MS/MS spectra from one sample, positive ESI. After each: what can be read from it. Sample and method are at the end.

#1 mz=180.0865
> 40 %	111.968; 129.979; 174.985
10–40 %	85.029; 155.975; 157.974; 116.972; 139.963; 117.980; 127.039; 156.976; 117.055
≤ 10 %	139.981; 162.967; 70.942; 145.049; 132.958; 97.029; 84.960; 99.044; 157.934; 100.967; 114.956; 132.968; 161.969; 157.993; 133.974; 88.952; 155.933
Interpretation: Ion formula probably C6H14NO5+. Much of the strong signal is not assigned to this ion. Elutes at 0.2 min.

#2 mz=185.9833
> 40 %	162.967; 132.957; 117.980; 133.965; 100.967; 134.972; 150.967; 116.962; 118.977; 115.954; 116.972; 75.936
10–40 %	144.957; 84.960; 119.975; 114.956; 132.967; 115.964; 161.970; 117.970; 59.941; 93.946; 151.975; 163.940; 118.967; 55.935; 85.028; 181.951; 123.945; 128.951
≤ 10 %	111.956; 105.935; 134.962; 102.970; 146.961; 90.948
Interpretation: Reads as inorganic or metal-containing ion. Elutes at 0.2 min.

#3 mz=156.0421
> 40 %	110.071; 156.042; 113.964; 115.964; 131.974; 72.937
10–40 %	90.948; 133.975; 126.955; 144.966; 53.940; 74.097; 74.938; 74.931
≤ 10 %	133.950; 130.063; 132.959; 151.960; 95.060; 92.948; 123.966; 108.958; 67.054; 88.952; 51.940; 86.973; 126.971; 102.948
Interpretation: Reads as inorganic or metal-containing ion. This scan alone may not settle the call. Elutes at 0.2 min.

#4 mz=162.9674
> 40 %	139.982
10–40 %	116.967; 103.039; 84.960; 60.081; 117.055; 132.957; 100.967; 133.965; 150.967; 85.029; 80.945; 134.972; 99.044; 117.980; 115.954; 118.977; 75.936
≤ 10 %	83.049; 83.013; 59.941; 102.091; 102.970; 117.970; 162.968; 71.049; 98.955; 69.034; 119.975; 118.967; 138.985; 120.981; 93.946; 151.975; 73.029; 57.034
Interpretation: Reads as inorganic or metal-containing ion. Elutes at 0.2 min.

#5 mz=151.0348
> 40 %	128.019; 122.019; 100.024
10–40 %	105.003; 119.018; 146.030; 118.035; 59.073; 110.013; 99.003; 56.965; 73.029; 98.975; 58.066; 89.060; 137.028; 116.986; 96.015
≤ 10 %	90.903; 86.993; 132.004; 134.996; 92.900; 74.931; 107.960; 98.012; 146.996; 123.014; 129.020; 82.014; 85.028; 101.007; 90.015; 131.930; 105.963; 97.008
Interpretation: Reads as magnesium adduct ion (MgC5H7N2O2+). Elutes at 0.2 min.

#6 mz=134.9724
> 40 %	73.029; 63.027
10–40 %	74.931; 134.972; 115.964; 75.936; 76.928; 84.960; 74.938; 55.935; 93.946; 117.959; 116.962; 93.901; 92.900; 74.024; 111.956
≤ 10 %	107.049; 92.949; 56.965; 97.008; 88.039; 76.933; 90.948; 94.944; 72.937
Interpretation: Reads as inorganic or metal-containing ion. Elutes at 0.3 min.

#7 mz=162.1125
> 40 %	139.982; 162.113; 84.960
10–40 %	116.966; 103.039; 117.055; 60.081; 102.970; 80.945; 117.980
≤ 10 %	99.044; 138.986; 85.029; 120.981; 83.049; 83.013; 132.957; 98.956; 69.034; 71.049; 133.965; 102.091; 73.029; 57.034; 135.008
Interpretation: The ion is C7H16NO3+. Much of the strong signal is not assigned to this ion. Elutes at 0.3 min.

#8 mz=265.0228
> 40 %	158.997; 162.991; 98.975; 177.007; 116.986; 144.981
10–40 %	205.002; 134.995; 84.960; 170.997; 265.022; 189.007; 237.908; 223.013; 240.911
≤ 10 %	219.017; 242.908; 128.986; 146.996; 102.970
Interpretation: Reads as calcium adduct ion (CaC7H13O8+). Elutes at 0.3 min.

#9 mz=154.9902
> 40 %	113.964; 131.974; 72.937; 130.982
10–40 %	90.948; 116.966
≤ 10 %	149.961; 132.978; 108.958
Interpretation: Reads as inorganic or metal-containing ion. Elutes at 0.3 min.

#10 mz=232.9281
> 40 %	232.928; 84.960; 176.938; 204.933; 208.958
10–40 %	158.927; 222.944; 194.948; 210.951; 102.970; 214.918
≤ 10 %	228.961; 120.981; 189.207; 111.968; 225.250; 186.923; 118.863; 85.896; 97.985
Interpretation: Reads as inorganic or metal-containing ion. Elutes at 0.3 min.

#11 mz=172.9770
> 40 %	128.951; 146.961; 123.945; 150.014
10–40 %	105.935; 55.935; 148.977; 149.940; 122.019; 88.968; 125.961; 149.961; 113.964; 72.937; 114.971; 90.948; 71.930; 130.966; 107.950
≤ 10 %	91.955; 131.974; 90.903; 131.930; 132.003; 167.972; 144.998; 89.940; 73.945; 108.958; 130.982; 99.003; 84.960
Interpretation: Reads as inorganic or metal-containing ion. Elutes at 0.3 min.

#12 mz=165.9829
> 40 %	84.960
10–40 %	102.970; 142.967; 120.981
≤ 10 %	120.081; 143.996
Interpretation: Reads as inorganic or metal-containing ion. Elutes at 0.3 min.

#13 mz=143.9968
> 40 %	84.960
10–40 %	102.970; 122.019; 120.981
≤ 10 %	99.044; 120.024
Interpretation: Reads as inorganic or metal-containing ion. Elutes at 0.3 min.

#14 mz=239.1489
> 40 %	89.060 [C4H9O2+ (piece *CCOCCO)]; 133.086 [C6H13O3+ (piece *CCOCCOCCO)]
10–40 %	84.960
≤ 10 %	90.976; 57.070 [C4H9+]; 67.055 [C5H7+]; 197.914; 218.929; 65.999; 126.986; 69.070 [C5H9+]; 73.028 [C3H5O2+]
Interpretation: Likely pentaethylene glycol, OCCOCCOCCOCCOCCO (C10H22O6, [M+H]+). Class: Organooxygen compounds. Elutes at 0.3 min.
Chance of each structure for C10H22O6 [M+H]+: pentaethylene glycol, OCCOCCOCCOCCOCCO, p=74%; none of these, p=26%

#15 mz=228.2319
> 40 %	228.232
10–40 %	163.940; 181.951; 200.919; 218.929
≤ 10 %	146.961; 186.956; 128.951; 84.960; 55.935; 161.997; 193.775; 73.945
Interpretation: Reads as inorganic or metal-containing ion. Elutes at 0.3 min.

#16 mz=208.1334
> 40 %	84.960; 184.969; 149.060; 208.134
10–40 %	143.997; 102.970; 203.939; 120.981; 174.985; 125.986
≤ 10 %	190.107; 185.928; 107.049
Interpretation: Ion formula probably C12H18NO2+. Much of the strong signal is not assigned to this ion. Elutes at 0.3 min.
